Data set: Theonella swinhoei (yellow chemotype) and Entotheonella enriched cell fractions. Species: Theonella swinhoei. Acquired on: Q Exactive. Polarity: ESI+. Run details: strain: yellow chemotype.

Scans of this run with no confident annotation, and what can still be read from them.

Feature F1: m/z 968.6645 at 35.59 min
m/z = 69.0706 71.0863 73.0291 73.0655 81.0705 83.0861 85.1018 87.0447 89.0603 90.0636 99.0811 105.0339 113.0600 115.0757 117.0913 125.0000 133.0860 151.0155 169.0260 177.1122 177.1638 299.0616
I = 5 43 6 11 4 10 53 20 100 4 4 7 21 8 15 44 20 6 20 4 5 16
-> By mass alone: 89.0603 C4H9O2+, 87.0447 C4H7O2+, 85.1018 C6H13+, 83.0861 C6H11+, 73.0291 C3H5O2+, 71.0863 C5H11+. No confident formula. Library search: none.

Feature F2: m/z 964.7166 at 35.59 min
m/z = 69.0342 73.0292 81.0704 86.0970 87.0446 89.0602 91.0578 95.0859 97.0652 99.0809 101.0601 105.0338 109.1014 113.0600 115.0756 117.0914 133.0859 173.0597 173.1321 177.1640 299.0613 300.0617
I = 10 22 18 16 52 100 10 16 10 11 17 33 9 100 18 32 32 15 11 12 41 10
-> Best ion formula, uncertain: C48H102NO17+. This spectrum alone may not be enough to confirm it. (p = 0.60).
Annotated peaks: 69.0342 = C4H5O+ | 73.0292 = C3H5O2+ | 81.0704 = C6H9+ | 87.0446 = C4H7O2+ | 89.0602 = C4H9O2+ | 95.0859 = C7H11+ | 97.0652 = C6H9O+ | 99.0809 = C6H11O+ | 101.0601 = C5H9O2+ | 105.0338 = C7H5O+ | 109.1014 = C8H13+ | 113.0600 = C6H9O2+ | 115.0756 = C6H11O2+ | 117.0914 = C6H13O2+ | 173.1321 = C13H17+ | 177.1640 = C13H21+
Candidates for C48H98O17 [M+NH4]+, with the chance of each: CCCCCCCCCCOCC(C)OCC(C)OCC(C)OCC(C)OCC(C)OCC(C)OCCOCCOCCOCCOCCOCCOCCOCCOCCOCCO (in silico) 0.10 | not listed 0.90

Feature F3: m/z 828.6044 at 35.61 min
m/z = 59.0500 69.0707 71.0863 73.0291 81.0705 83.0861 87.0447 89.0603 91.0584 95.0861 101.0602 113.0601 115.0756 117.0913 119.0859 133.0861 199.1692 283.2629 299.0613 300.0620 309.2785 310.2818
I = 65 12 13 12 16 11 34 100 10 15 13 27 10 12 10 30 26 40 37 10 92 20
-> Best ion formula, uncertain: C42H86NO14+. This ion alone may not settle the call. (p = 0.68).
Annotated peaks: 59.0500 = C3H7O+ | 69.0707 = C5H9+ | 71.0863 = C5H11+ | 73.0291 = C3H5O2+ | 81.0705 = C6H9+ | 83.0861 = C6H11+ | 87.0447 = C4H7O2+ | 89.0603 = C4H9O2+ | 95.0861 = C7H11+ | 101.0602 = C5H9O2+ | 113.0601 = C6H9O2+ | 115.0756 = C6H11O2+ | 117.0913 = C6H13O2+ | 119.0859 = C9H11+ | 199.1692 = C12H23O2+ | 283.2629 = C18H35O2+ | 309.2785 = C20H37O2+

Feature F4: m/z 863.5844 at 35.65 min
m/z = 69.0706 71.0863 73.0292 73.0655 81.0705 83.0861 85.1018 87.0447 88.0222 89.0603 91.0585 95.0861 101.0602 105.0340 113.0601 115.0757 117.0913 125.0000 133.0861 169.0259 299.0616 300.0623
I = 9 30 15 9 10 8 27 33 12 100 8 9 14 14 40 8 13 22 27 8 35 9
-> By mass alone: 89.0603 C4H9O2+, 87.0447 C4H7O2+, 85.1018 C6H13+, 83.0861 C6H11+, 81.0705 C6H9+, 73.0292 C3H5O2+, 71.0863 C5H11+, 69.0706 C5H9+. No confident formula. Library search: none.

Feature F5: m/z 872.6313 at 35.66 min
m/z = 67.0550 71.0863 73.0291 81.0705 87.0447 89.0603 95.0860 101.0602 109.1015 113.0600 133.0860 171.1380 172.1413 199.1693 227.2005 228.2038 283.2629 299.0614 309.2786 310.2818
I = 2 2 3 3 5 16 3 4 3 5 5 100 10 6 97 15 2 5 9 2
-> [M+NH4]+ of C44H86O15; probably CCCCCCCCCCCC(=O)OCCOCCOCCOCCOCCOCCOCCOCCOCCOCCOCCOCCOC(=O)CCCCCCC or a near isomer. (p = 0.74).
Annotated peaks: 87.0447 = C4H7O2+ | 89.0603 = C4H9O2+ | 101.0602 = C5H9O2+ | 113.0600 = C6H9O2+ | 171.1380 = C10H19O2+ | 199.1693 = C12H23O2+ | 227.2005 = C14H27O2+ | 309.2786 = C20H37O2+
Candidates for C44H86O15 [M+NH4]+, with the chance of each: CCCCCCCCCCCC(=O)OCCOCCOCCOCCOCCOCCOCCOCCOCCOCCOCCOCCOC(=O)CCCCCCC 0.74 | CCCCCCCCCCCC(=O)OCCOCCOCCOCCOCCOCCOCCOCCOCCOCCOCCOCCOC(=O)C(CC)CCCC 0.03 | not listed 0.23

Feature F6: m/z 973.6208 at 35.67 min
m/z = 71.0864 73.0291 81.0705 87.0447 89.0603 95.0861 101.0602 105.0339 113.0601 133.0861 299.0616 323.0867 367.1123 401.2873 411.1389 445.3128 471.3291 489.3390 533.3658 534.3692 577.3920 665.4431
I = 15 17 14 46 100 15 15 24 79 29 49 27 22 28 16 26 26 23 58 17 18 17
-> By mass alone: 89.0603 C4H9O2+, 87.0447 C4H7O2+, 81.0705 C6H9+, 73.0291 C3H5O2+, 71.0864 C5H11+. No confident formula. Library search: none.

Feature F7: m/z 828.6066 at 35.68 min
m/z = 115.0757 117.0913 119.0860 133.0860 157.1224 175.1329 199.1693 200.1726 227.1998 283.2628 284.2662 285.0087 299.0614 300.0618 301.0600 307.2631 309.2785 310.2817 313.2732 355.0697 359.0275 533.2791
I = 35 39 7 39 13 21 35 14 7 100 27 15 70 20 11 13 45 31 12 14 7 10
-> Best ion formula, uncertain: C42H86NO14+. This ion alone may not settle the call. (p = 0.74).
Annotated peaks: 115.0757 = C6H11O2+ | 117.0913 = C6H13O2+ | 119.0860 = C9H11+ | 157.1224 = C9H17O2+ | 175.1329 = C9H19O3+ | 199.1693 = C12H23O2+ | 227.1998 = C14H27O2+ | 283.2628 = C18H35O2+ | 285.0087 = C7H9O12+ | 307.2631 = C20H35O2+ | 309.2785 = C20H37O2+ | 313.2732 = C19H37O3+ | 533.2791 = C22H45O14+

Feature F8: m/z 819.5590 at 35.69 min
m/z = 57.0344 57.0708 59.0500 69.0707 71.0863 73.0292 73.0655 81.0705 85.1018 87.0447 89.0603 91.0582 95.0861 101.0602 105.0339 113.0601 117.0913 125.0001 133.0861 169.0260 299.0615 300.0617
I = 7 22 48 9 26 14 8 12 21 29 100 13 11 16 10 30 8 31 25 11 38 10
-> By mass alone: 89.0603 C4H9O2+, 87.0447 C4H7O2+, 85.1018 C6H13+, 81.0705 C6H9+, 73.0292 C3H5O2+, 71.0863 C5H11+, 69.0707 C5H9+, 59.0500 C3H7O+, 57.0708 C4H9+, 57.0344 C3H5O+. No confident formula. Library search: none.

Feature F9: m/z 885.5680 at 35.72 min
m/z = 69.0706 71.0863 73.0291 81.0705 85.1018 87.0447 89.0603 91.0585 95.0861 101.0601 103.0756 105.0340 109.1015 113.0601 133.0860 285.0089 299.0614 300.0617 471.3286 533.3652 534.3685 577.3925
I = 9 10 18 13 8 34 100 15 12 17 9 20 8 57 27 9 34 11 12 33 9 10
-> By mass alone: 89.0603 C4H9O2+, 87.0447 C4H7O2+, 85.1018 C6H13+, 81.0705 C6H9+, 73.0291 C3H5O2+, 71.0863 C5H11+, 69.0706 C5H9+. No confident formula. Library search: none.

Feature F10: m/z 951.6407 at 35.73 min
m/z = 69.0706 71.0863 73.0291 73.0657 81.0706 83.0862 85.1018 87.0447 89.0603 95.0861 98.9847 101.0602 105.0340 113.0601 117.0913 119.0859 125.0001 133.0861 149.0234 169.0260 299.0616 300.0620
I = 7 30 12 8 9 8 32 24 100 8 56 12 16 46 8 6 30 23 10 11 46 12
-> By mass alone: 89.0603 C4H9O2+, 87.0447 C4H7O2+, 85.1018 C6H13+, 83.0862 C6H11+, 81.0706 C6H9+, 73.0291 C3H5O2+, 71.0863 C5H11+, 69.0706 C5H9+. No confident formula. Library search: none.

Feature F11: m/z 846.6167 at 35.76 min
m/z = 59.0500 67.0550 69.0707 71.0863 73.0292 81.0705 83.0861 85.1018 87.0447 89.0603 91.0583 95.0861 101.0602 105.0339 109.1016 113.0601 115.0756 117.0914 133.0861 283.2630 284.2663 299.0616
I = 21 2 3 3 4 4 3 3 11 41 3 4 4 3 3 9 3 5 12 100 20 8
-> [M+NH4]+ of C42H84O15; probably CCCCCCCCCCCCCCCC(=O)OCCOCCOCCOCCOCCOCCOCCOCCOCCOCCOCCOCCOCCO or a near isomer. (p = 0.71).
Annotated peaks: 59.0500 = C3H7O+ | 73.0292 = C3H5O2+ | 87.0447 = C4H7O2+ | 89.0603 = C4H9O2+ | 95.0861 = C7H11+ | 101.0602 = C5H9O2+ | 113.0601 = C6H9O2+ | 117.0914 = C6H13O2+ | 283.2630 = C18H35O2+
Candidates for C42H84O15 [M+NH4]+, with the chance of each: CCCCCCCCCCCCCCCC(=O)OCCOCCOCCOCCOCCOCCOCCOCCOCCOCCOCCOCCOCCO 0.71 | not listed 0.29

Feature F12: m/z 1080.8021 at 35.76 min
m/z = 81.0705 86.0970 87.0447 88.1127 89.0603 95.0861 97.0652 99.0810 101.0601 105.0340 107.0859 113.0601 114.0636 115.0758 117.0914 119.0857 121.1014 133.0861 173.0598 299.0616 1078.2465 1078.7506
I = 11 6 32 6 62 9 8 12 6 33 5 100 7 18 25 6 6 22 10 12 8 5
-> By mass alone: 89.0603 C4H9O2+, 88.1127 C5H14N+, 87.0447 C4H7O2+, 86.0970 C5H12N+, 81.0705 C6H9+. No confident formula. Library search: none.

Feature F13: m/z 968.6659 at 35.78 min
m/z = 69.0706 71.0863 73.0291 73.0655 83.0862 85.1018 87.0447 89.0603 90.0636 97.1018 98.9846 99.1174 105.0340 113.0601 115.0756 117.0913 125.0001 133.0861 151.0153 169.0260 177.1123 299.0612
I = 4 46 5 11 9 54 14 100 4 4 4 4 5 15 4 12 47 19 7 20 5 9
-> By mass alone: 89.0603 C4H9O2+, 87.0447 C4H7O2+, 85.1018 C6H13+, 83.0862 C6H11+, 71.0863 C5H11+. No confident formula. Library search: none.

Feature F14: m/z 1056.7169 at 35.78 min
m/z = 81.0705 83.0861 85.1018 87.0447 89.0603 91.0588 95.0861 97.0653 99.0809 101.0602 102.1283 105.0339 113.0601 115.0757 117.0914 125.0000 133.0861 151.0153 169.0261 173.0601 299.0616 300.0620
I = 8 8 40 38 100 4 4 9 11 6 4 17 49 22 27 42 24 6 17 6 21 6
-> By mass alone: 89.0603 C4H9O2+, 87.0447 C4H7O2+, 85.1018 C6H13+, 83.0861 C6H11+, 81.0705 C6H9+. No confident formula. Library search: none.

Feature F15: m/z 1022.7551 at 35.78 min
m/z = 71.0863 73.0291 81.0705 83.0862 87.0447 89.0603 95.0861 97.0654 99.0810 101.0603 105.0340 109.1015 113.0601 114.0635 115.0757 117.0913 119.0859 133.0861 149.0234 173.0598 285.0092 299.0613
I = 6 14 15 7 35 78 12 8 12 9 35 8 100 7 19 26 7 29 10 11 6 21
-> Best ion formula, uncertain: C51H108NO18+. This spectrum alone may not be enough to confirm it. (p = 0.57).
Annotated peaks: 71.0863 = C5H11+ | 73.0291 = C3H5O2+ | 81.0705 = C6H9+ | 83.0862 = C6H11+ | 87.0447 = C4H7O2+ | 89.0603 = C4H9O2+ | 95.0861 = C7H11+ | 97.0654 = C6H9O+ | 99.0810 = C6H11O+ | 101.0603 = C5H9O2+ | 105.0340 = C7H5O+ | 109.1015 = C8H13+ | 113.0601 = C6H9O2+ | 115.0757 = C6H11O2+ | 117.0913 = C6H13O2+ | 119.0859 = C9H11+ | 285.0092 = C7H9O12+

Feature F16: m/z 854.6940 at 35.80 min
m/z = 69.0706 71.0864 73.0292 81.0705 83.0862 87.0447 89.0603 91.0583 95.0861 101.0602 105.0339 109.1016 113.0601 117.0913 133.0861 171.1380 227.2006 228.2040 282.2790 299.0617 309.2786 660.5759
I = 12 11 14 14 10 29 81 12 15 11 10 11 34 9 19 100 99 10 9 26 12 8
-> By mass alone: 89.0603 C4H9O2+, 87.0447 C4H7O2+, 83.0862 C6H11+, 81.0705 C6H9+, 73.0292 C3H5O2+, 71.0864 C5H11+, 69.0706 C5H9+. No confident formula. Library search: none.

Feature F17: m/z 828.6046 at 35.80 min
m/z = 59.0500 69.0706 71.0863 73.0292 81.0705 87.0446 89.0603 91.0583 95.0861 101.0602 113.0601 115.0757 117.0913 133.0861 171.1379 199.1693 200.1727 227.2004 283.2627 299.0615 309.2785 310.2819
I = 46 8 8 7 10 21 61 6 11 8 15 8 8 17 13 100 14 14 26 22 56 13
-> Best ion formula, uncertain: C42H86NO14+. This ion alone may not settle the call. (p = 0.67).
Annotated peaks: 59.0500 = C3H7O+ | 69.0706 = C5H9+ | 71.0863 = C5H11+ | 73.0292 = C3H5O2+ | 81.0705 = C6H9+ | 87.0446 = C4H7O2+ | 89.0603 = C4H9O2+ | 95.0861 = C7H11+ | 101.0602 = C5H9O2+ | 113.0601 = C6H9O2+ | 115.0757 = C6H11O2+ | 117.0913 = C6H13O2+ | 171.1379 = C10H19O2+ | 199.1693 = C12H23O2+ | 227.2004 = C14H27O2+ | 283.2627 = C18H35O2+ | 309.2785 = C20H37O2+

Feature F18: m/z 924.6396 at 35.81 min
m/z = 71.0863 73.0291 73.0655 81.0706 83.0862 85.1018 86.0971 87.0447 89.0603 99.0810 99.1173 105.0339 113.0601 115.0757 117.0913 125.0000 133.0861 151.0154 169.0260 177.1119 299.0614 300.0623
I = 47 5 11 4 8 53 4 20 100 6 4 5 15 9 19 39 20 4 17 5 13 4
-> [M+NH4]+ of C44H91O16P; a weak lead is CCCCCCCCCCOCCOCCOCCOCCOCCOCCOP(=O)(O)OCCOCCOCCOCCOCCOCCOCCCCCCCCCC or something close to it. (p = 0.51).
Annotated peaks: 71.0863 = C5H11+ | 73.0291 = C3H5O2+ | 73.0655 = C4H9O+ | 81.0706 = C6H9+ | 83.0862 = C6H11+ | 85.1018 = C6H13+ | 87.0447 = C4H7O2+ | 89.0603 = C4H9O2+ | 99.0810 = C6H11O+ | 99.1173 = C7H15+ | 105.0339 = C7H5O+ | 113.0601 = C6H9O2+ | 115.0757 = C6H11O2+ | 117.0913 = C6H13O2+ | 125.0000 = C2H6O4P+ | 151.0154 = C4H8O4P+ | 169.0260 = C4H10O5P+ | 177.1119 = C8H17O4+
Candidates for C44H91O16P [M+NH4]+, with the chance of each: CCCCCCCCCCOCCOCCOCCOCCOCCOCCOP(=O)(O)OCCOCCOCCOCCOCCOCCOCCCCCCCCCC 0.37 | not listed 0.63

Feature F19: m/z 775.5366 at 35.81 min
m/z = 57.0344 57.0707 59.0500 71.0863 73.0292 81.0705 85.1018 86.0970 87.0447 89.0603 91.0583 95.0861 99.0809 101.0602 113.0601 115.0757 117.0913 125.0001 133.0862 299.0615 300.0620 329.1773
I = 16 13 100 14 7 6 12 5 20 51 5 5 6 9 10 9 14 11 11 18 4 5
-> By mass alone: 89.0603 C4H9O2+, 87.0447 C4H7O2+, 85.1018 C6H13+, 81.0705 C6H9+, 73.0292 C3H5O2+, 71.0863 C5H11+, 59.0500 C3H7O+, 57.0707 C4H9+, 57.0344 C3H5O+. No confident formula. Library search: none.

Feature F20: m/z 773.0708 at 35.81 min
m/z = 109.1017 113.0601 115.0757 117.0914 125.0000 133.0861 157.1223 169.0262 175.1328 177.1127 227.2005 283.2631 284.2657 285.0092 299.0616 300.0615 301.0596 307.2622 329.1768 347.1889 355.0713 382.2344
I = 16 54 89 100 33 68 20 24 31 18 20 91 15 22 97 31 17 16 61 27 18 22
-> No confident formula. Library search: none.

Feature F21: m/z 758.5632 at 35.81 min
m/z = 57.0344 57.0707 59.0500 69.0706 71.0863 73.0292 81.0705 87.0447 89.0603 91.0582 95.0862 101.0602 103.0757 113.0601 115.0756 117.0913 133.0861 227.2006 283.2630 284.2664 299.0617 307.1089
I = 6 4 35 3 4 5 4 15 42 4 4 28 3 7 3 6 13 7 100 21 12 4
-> [M+NH4]+ of C38H76O13; a weak lead is CCCCCCCCCCCCCCCC(=O)OCCOCCOCCOCCOCCOCCOCCOCCOCCOCCOCCO or something close to it. (p = 0.50).
Annotated peaks: 57.0344 = C3H5O+ | 59.0500 = C3H7O+ | 73.0292 = C3H5O2+ | 87.0447 = C4H7O2+ | 89.0603 = C4H9O2+ | 101.0602 = C5H9O2+ | 113.0601 = C6H9O2+ | 117.0913 = C6H13O2+ | 227.2006 = C14H27O2+ | 283.2630 = C18H35O2+
Candidates for C38H76O13 [M+NH4]+, with the chance of each: CCCCCCCCCCCCCCCC(=O)OCCOCCOCCOCCOCCOCCOCCOCCOCCOCCOCCO 0.15 | not listed 0.85

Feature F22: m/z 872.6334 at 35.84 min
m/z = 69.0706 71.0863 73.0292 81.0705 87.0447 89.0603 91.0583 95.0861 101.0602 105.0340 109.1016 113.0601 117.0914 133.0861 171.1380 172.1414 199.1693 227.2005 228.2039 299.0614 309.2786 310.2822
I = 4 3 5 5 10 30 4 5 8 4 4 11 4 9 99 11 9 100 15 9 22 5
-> [M+NH4]+ of C44H86O15; probably CCCCCCCCCCCC(=O)OCCOCCOCCOCCOCCOCCOCCOCCOCCOCCOCCOCCOC(=O)CCCCCCC or a near isomer. (p = 0.72).
Annotated peaks: 69.0706 = C5H9+ | 73.0292 = C3H5O2+ | 81.0705 = C6H9+ | 87.0447 = C4H7O2+ | 89.0603 = C4H9O2+ | 95.0861 = C7H11+ | 101.0602 = C5H9O2+ | 109.1016 = C8H13+ | 113.0601 = C6H9O2+ | 171.1380 = C10H19O2+ | 199.1693 = C12H23O2+ | 227.2005 = C14H27O2+ | 309.2786 = C20H37O2+
Candidates for C44H86O15 [M+NH4]+, with the chance of each: CCCCCCCCCCCC(=O)OCCOCCOCCOCCOCCOCCOCCOCCOCCOCCOCCOCCOC(=O)CCCCCCC 0.72 | CCCCCCCCCCCC(=O)OCCOCCOCCOCCOCCOCCOCCOCCOCCOCCOCCOCCOC(=O)C(CC)CCCC 0.03 | not listed 0.25
